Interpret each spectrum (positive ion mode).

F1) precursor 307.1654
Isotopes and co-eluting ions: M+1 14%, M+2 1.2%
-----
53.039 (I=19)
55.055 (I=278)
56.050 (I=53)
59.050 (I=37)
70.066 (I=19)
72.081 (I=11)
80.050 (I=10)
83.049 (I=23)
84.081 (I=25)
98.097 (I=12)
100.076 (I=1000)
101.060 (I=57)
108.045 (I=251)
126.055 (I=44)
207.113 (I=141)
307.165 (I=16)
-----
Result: Tentative composition C16H23N2O4+. This spectrum alone may not be enough to confirm it. Observed at 180 s. Energy setting: 40.
Peak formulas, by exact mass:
- 307.165 = C16H23N2O4+ (precursor)
- 207.113 = C11H15N2O2+
- 126.055 = C6H8NO2+
- 108.045 = C6H6NO+
- 101.060 = C5H9O2+
- 100.076 = C5H10NO+
- 56.050 = C3H6N+
- 55.055 = C4H7+

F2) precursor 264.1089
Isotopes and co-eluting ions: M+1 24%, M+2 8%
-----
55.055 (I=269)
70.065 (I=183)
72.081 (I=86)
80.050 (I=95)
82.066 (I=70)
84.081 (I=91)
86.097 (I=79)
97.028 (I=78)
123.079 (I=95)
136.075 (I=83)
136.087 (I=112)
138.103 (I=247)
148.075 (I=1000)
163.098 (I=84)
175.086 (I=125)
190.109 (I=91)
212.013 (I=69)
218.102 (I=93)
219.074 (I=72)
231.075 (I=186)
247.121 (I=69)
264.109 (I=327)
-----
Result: Not annotated. Observed at 184 s. Energy setting: 40.

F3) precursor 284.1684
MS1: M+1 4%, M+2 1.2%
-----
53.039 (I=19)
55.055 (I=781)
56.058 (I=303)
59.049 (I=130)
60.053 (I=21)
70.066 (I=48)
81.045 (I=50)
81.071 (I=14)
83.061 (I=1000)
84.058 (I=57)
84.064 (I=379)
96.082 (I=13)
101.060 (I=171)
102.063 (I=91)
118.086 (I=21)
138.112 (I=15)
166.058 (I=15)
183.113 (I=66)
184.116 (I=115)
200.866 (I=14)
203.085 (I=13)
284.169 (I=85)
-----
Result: Not annotated. Observed at 187 s. Energy setting: 40.

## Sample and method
Sample origin: Homo sapiens
MS platform: Thermo Fusion Tribrid Orbitrap
Extract: 80% methanol with 0.1% formic acid
Material: feces
Sample metadata: chromatography: Reversed phase; BEH C18 column (2.1 × 100 mm, 1.7 µm particle size; ); treatment: defined diet
Data set: Global profiling for human feces
